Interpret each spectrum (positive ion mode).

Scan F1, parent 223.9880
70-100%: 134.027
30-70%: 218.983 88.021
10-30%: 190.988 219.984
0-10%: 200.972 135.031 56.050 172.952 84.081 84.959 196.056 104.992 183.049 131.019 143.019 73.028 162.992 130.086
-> Reads as inorganic or metal-containing ion. A better scan would help confirm this. Retention time: 0.2 min.

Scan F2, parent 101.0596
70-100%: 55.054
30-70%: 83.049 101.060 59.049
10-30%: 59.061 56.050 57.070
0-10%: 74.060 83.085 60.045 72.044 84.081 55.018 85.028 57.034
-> [M+H]+ of C5H8O2; probably 5-valerolactone, O=C1CCCCO1 or a near isomer. Class: Lactones. Retention time: 0.2 min.
Peaks:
  55.018 C3H3O+
  55.054 C4H7+
  57.070 C4H9+
  59.049 C3H7O+
  83.049 C5H7O+
  101.060 precursor
Possible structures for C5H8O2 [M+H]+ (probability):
  5-valerolactone, O=C1CCCCO1 (0.25)
  Gamma-Valerolactone, CC1CCC(=O)O1 (0.04)
  not listed (0.71)

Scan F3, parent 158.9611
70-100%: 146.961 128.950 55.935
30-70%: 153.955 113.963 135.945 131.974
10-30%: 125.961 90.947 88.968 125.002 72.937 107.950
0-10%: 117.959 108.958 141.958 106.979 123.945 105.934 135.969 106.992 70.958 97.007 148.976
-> Reads as inorganic or metal-containing ion. Retention time: 0.2 min.

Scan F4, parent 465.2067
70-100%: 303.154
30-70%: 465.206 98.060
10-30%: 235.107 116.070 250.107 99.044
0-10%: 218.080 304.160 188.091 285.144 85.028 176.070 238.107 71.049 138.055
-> Tentatively COC1=C(NC(CCC(N)=O)COC2OC(CO)C(O)C(O)C2O)CC(O)(CO)CC1=O or a related isomer (C19H32N2O11, [M+H]+). Retention time: 0.3 min.
Peaks:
  71.049 C4H7O+
  85.028 C4H5O2+
  98.060 C5H8NO+
  99.044 C5H7O2+
  116.070 C5H10NO2+
  176.070 C10H10NO2+
  188.091 C8H14NO4+
  218.080 C12H12NO3+
  235.107 C12H15N2O3+
  238.107 C12H16NO4+
  250.107 C13H16NO4+
  285.144 C13H21N2O5+
  303.154 C13H23N2O6+
  465.206 precursor
Possible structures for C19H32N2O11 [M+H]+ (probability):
  COC1=C(NC(CCC(N)=O)COC2OC(CO)C(O)C(O)C2O)CC(O)(CO)CC1=O (0.26)
  COC1=C(NC(CCC(N)=O)COC2C(CO)OC(O)C(O)C2O)CC(O)(CO)CC1=O (0.13)
  not listed (0.61)

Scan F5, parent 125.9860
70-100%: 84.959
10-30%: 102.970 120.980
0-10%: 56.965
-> Reads as calcium adduct ion (CaC3H4NO2+). Retention time: 0.2 min.

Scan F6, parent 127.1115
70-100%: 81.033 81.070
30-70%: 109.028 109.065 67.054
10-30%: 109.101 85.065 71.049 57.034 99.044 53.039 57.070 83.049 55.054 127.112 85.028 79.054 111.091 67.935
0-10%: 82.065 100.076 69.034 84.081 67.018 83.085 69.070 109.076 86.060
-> C8H15O+; most likely C8H14O as [M+H]+. No structure assigned. Retention time: 0.2 min.
Peaks:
  53.039 C4H5+
  55.054 C4H7+
  57.034 C3H5O+
  57.070 C4H9+
  67.054 C5H7+
  69.034 C4H5O+
  69.070 C5H9+
  71.049 C4H7O+
  79.054 C6H7+
  81.070 C6H9+
  83.049 C5H7O+
  83.085 C6H11+
  85.065 C5H9O+
  109.101 C8H13+
  127.112 precursor

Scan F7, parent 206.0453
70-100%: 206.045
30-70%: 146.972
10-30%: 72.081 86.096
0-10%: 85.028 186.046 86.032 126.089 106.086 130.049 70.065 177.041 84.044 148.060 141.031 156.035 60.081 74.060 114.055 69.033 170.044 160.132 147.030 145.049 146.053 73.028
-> C5H13NNaO4S+; most likely C5H13NO4S as [M+Na]+. No structure assigned. A better scan would help confirm this. Retention time: 0.3 min.
Peaks:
  60.081 C3H10N+
  70.065 C4H8N+
  72.081 C4H10N+
  74.060 C3H8NO+
  84.044 C4H6NO+
  85.028 C4H5O2+
  86.096 C5H12N+
  106.086 C4H12NO2+
  114.055 C5H8NO2+
  126.089 C5H13NNaO+
  130.049 C5H8NO3+
  146.972 C2H4NaO4S+
  148.060 C5H10NO4+
  206.045 precursor
Possible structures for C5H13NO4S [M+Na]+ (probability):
  choline sulfate, C[N+](C)(C)CCOS(=O)(=O)[O-] (0.11)
  not listed (0.89)

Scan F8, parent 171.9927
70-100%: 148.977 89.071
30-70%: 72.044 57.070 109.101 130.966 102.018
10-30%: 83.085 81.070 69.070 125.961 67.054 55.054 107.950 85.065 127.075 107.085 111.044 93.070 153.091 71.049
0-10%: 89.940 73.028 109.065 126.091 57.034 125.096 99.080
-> Reads as inorganic or metal-containing ion. A better scan would help confirm this. Retention time: 0.2 min.

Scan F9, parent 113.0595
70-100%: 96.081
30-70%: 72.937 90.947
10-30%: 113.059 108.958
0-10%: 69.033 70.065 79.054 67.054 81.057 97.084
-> Ion formula C6H9O2+; adduct and structure open. A better scan would help confirm this. Some main peaks are unassigned, so the spectrum may be mixed. Retention time: 0.2 min.

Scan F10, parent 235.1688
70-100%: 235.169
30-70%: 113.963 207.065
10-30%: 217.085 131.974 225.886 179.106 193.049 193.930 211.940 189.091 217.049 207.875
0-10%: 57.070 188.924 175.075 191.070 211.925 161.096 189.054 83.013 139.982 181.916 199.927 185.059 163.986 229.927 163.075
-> Tentative composition C15H23O2+. Some main peaks are unassigned, so the spectrum may be mixed. Retention time: 0.2 min.

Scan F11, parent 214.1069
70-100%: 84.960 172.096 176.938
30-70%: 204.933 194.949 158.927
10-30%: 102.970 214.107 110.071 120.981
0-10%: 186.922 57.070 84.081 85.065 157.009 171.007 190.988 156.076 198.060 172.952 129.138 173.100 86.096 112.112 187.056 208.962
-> Tentative composition C10H16NO4+. Some main peaks are unassigned, so the spectrum may be mixed. Retention time: 0.2 min.

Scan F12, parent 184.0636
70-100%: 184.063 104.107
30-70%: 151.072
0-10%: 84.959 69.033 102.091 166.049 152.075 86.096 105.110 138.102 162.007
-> Tentatively choline sulfate, C[N+](C)(C)CCOS(=O)(=O)[O-] (C5H13NO4S, [M+H]+). Class: Organic sulfuric acids and derivatives. A better scan would help confirm this. Retention time: 0.3 min.
Peaks:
  69.033 C4H5O+
  86.096 C5H12N+
  102.091 C5H12NO+
  104.107 C5H14NO+
  184.063 precursor
Possible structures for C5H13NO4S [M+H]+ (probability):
  choline sulfate, C[N+](C)(C)CCOS(=O)(=O)[O-] (0.66)
  not listed (0.34)

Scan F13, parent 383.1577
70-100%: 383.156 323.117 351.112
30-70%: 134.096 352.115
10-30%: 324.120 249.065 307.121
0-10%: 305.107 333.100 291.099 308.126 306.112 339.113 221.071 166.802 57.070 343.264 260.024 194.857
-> By mass alone: 134.096 C9H12N+, 57.070 C4H9+. No formula scored well. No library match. Retention time: 0.2 min.

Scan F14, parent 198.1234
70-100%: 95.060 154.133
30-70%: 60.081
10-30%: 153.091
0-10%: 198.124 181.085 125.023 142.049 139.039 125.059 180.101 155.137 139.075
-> Tentatively Hercynine, C[N+](C)(C)C(Cc1cnc[nH]1)C(=O)[O-] (C9H15N3O2, [M+H]+). Class: Carboxylic acids and derivatives. Retention time: 0.3 min.
Peaks:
  60.081 C3H10N+
  95.060 C5H7N2+
  125.059 C7H9O2+
  154.133 C8H16N3+
  198.124 precursor
Possible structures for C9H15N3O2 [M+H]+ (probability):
  Hercynine, C[N+](C)(C)C(Cc1cnc[nH]1)C(=O)[O-] (0.68)
  not listed (0.32)

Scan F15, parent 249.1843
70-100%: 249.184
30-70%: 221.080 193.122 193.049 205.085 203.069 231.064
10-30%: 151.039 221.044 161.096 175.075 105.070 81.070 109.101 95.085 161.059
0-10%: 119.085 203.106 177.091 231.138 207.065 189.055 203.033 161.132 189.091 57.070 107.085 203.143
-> Tentative composition C16H25O2+. Retention time: 0.2 min.

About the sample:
Instrument: Q Exactive
Study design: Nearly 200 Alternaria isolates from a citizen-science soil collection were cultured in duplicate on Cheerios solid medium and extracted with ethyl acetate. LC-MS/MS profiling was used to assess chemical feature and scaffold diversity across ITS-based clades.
Run type: pooled QC
Method: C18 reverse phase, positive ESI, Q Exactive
Project: Chemical and Genetic Fungal Diversity
